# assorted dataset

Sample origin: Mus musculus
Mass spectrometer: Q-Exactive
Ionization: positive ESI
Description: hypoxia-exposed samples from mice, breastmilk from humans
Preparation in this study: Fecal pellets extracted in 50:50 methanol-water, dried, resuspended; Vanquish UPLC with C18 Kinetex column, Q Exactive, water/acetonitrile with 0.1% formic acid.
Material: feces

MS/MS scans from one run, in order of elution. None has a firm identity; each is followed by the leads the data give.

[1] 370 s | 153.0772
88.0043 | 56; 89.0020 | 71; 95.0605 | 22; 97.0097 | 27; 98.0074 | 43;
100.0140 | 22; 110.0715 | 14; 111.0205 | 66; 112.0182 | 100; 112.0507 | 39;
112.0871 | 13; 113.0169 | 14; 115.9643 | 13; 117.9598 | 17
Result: Tentative composition C6H9N4O+. Another ion of the same compound would help confirm this. Some main peaks are unassigned, so the spectrum may be mixed.

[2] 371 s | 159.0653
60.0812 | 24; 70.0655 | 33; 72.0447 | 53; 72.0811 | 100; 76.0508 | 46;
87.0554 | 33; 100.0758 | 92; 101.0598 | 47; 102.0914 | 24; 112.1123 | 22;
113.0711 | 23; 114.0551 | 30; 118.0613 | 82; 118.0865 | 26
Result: Low-mass fragments fit 114.0551 C5H8NO2+, 113.0711 C5H9N2O+, 101.0598 C5H9O2+, 87.0554 C3H7N2O+.

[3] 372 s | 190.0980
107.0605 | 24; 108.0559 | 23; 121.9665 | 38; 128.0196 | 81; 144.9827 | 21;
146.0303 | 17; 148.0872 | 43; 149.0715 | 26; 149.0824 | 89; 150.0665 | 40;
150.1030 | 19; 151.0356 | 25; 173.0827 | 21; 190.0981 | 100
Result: Tentative composition C10H12N3O+. This spectrum alone may not be enough to confirm it.

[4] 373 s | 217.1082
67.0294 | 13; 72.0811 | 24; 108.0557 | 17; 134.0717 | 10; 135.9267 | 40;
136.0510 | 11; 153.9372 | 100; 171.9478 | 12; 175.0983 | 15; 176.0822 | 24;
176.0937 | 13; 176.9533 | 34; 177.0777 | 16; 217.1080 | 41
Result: Neutral losses: C2H2O to 175.0983. Low-mass fragments fit 134.0717 C7H8N3+, 108.0557 C5H6N3+, 72.0811 C4H10N+, 67.0294 C3H3N2+.

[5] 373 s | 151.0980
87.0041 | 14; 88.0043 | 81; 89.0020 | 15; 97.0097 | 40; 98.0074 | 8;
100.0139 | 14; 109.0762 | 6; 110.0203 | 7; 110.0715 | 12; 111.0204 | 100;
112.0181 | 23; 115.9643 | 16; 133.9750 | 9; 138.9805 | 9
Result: Tentative composition C7H11N4+. This spectrum alone may not be enough to confirm it. Some main peaks are unassigned, so the spectrum may be mixed.

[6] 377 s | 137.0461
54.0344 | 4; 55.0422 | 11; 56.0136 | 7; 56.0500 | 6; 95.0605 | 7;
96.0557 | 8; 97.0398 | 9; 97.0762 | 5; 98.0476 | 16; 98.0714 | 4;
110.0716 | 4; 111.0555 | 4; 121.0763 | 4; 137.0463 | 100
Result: C5H5N4O+; most likely C5H4N4O as [M+H]+. No structure assigned.

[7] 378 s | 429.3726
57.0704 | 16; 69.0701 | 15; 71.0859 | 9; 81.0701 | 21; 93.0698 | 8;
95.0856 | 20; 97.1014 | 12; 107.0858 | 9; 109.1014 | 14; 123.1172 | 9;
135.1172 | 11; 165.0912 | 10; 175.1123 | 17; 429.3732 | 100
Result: Low-mass fragments fit 135.1172 C10H15+, 123.1172 C9H15+, 109.1014 C8H13+, 107.0858 C8H11+, 97.1014 C7H13+, 95.0856 C7H11+, 93.0698 C7H9+, 81.0701 C6H9+, 71.0859 C5H11+, 69.0701 C5H9+, 57.0704 C4H9+.

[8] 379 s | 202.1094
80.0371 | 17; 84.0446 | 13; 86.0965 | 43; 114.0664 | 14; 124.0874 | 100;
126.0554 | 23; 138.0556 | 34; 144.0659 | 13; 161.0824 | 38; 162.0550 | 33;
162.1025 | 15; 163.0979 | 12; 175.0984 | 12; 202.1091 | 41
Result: Neutral losses: HCN to 175.0984. Low-mass fragments fit 161.0824 C8H9N4+, 144.0659 C6H10NO3+, 126.0554 C6H8NO2+, 124.0874 C6H10N3+, 86.0965 C5H12N+, 84.0446 C4H6NO+. Candidate ion formulas, none certain: C10H12N5+, score 0.23.

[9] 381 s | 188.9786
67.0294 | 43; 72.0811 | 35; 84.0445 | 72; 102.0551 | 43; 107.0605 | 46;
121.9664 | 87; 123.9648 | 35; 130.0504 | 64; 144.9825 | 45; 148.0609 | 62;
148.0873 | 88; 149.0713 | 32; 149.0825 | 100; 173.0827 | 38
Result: Unknown.

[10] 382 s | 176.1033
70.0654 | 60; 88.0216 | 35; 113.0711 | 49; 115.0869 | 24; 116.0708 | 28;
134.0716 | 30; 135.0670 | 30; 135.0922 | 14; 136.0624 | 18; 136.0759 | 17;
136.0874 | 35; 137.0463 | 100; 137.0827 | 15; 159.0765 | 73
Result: Composition C6H14N3O3+; not identified further.

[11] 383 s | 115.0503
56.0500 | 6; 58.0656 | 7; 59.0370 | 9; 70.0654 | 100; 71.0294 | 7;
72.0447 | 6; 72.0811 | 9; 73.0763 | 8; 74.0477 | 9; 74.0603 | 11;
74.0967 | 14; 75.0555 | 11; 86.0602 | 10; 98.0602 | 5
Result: Tentative composition C4H7N2O2+. This spectrum alone may not be enough to confirm it. Some main peaks are unassigned, so the spectrum may be mixed.

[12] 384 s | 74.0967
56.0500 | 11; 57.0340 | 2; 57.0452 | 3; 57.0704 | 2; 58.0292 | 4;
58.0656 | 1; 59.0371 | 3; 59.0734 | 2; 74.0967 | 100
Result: Tentative composition C4H12N+. May be an in-source fragment.

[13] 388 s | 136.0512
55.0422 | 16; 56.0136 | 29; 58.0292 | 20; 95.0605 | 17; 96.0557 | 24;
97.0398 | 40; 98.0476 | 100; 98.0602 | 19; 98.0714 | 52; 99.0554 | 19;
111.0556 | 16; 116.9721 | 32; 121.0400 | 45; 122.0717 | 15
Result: Low-mass fragments fit 96.0557 C4H6N3+, 58.0292 C2H4NO+, 56.0136 C2H2NO+.

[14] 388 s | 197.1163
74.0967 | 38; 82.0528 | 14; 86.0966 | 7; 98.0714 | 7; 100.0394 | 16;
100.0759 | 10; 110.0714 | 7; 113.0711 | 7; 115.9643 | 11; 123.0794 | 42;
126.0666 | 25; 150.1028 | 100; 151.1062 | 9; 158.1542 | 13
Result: Low-mass fragments fit 150.1028 C8H12N3+, 126.0666 C5H8N3O+, 110.0714 C5H8N3+, 98.0714 C4H8N3+, 86.0966 C5H12N+, 74.0967 C4H12N+.

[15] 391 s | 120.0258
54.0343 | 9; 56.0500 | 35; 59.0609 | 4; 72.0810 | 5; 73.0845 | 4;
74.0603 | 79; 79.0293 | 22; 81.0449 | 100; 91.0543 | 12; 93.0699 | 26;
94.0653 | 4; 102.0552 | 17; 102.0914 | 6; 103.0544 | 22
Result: Unknown.

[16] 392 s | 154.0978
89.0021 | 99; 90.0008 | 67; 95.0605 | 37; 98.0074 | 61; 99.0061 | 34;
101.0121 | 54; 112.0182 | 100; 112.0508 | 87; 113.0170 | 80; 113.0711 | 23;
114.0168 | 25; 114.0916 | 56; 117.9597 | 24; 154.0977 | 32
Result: Composition C7H12N3O+; not identified further. Some main peaks are unassigned, so the spectrum may be mixed.

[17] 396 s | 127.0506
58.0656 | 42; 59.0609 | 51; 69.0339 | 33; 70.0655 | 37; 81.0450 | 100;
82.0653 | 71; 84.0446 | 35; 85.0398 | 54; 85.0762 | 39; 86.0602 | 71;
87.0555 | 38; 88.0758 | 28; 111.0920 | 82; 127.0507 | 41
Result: C5H7N2O2+; most likely C5H6N2O2 as [M+H]+. No structure assigned.

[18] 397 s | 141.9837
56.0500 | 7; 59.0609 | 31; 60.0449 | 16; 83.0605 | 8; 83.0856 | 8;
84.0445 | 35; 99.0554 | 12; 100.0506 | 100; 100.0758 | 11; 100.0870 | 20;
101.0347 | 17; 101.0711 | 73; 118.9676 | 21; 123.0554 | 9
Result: No annotation.

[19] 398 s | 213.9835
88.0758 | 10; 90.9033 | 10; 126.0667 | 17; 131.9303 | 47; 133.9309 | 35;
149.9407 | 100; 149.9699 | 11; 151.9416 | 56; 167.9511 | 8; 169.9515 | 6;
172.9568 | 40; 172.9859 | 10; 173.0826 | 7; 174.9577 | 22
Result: Reads as inorganic or metal-containing ion.

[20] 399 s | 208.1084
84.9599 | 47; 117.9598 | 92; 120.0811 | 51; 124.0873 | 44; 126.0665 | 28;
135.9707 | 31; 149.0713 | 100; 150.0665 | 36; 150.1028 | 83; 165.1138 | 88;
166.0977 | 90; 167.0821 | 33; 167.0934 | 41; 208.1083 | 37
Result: Tentative composition C10H14N3O2+. This spectrum alone may not be enough to confirm it.
Peak assignments: 208.1083: C10H14N3O2+ precursor; 167.0821: C8H11N2O2+ loss of C2H3N; 166.0977: C8H12N3O+ loss of C2H2O; 150.1028: C8H12N3+ loss of C2H2O2; 150.0665: C7H8N3O+ loss of C3H6O; 149.0713: C8H9N2O+ loss of C2H5NO; 126.0665: C5H8N3O+ loss of C5H6O; 124.0873: C6H10N3+ loss of C4H4O2; 120.0811: C8H10N+ loss of C2H4N2O2

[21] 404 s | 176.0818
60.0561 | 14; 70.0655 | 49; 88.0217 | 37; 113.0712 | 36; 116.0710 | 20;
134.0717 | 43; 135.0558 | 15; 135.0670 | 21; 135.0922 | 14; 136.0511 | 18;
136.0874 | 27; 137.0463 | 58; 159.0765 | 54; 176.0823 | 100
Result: Tentative composition C9H10N3O+. A better scan would help confirm this.

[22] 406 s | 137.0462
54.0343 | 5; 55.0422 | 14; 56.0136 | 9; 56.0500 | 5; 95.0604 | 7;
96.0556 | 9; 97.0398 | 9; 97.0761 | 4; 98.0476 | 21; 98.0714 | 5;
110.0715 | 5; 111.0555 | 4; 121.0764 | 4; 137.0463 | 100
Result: C5H5N4O+; most likely C5H4N4O as [M+H]+. No structure assigned.

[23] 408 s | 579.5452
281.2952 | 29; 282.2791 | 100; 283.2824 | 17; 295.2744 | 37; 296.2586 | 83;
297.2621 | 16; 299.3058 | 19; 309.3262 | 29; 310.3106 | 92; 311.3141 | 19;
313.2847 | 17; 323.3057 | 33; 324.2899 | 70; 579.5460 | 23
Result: C36H71N2O3+; most likely C36H70N2O3 as [M+H]+. No structure assigned.
Possible structures for C36H70N2O3 [M+H]+ (probability): CCCCCCCCCCCCCCCC(=O)NCCN(C(C)=O)C(=O)CCCCCCCCCCCCCCC (in silico) (0.13); CCCCCCCCCCCCCCCC(=O)N(CCNC(C)=O)C(=O)CCCCCCCCCCCCCCC (in silico) (0.03); something else (0.84)
Peak assignments: 579.5460: C36H71N2O3+ precursor; 324.2899: C20H38NO2+; 323.3057: C20H39N2O+; 313.2847: C18H37N2O2+; 310.3106: C20H40NO+; 309.3262: C20H41N2+; 299.3058: C18H39N2O+; 296.2586: C18H34NO2+; 295.2744: C18H35N2O+; 282.2791: C18H36NO+; 281.2952: C18H37N2+

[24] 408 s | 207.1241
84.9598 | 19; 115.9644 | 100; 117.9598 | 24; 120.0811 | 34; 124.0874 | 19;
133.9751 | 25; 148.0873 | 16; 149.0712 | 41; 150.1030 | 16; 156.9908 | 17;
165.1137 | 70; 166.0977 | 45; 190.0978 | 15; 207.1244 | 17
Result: Composition C10H15N4O+; not identified further. Another ion of the same compound would help confirm this.
Peak assignments: 207.1244: C10H15N4O+ precursor; 190.0978: C10H12N3O+ loss of NH3; 166.0977: C8H12N3O+ loss of C2H3N; 165.1137: C8H13N4+ loss of C2H2O; 150.1030: C8H12N3+ loss of C2H3NO; 149.0712: C8H9N2O+ loss of C2H6N2; 148.0873: C8H10N3+ loss of C2H5NO; 124.0874: C6H10N3+ loss of C4H5NO; 120.0811: C8H10N+ loss of C2H5N3O

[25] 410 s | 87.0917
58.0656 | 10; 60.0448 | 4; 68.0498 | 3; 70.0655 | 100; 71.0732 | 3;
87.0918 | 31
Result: [M+H]+ of C4H10N2; best candidate, uncertain: Piperazine, C1CNCCN1.
Possible structures for C4H10N2 [M+H]+ (probability): Piperazine, C1CNCCN1 (0.70); pyrrolidin-3-amine, NC1CCNC1 (0.04); something else (0.26)
Peak assignments: 87.0918: C4H11N2+ precursor; 70.0655: C4H8N+ loss of NH3; 58.0656: C3H8N+ loss of CH3N

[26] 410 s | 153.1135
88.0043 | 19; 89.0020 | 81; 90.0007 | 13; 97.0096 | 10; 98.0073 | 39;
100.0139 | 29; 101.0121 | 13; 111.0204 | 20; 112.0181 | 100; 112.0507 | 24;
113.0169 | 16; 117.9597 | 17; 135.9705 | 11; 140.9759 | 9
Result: Tentative composition C7H13N4+. Another ion of the same compound would help confirm this. Some main peaks are unassigned, so the spectrum may be mixed.

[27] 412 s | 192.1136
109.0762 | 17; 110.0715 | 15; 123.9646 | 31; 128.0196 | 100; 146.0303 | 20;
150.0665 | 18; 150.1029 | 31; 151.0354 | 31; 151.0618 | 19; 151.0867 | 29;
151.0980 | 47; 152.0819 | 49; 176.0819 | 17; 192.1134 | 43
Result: Tentative composition C10H14N3O+. This spectrum alone may not be enough to confirm it.

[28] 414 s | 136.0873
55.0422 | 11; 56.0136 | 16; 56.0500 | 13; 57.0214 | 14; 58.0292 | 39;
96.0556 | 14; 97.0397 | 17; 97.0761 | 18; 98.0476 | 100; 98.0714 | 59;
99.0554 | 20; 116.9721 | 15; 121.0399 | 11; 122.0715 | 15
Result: Tentative composition C7H10N3+. A better scan would help confirm this. Some main peaks are unassigned, so the spectrum may be mixed.

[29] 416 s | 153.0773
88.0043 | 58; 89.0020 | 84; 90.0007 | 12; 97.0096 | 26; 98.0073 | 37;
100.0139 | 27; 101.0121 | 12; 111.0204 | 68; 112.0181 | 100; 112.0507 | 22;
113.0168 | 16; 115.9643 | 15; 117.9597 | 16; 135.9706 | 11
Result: Tentative composition C6H9N4O+. This spectrum alone may not be enough to confirm it. Some main peaks are unassigned, so the spectrum may be mixed.
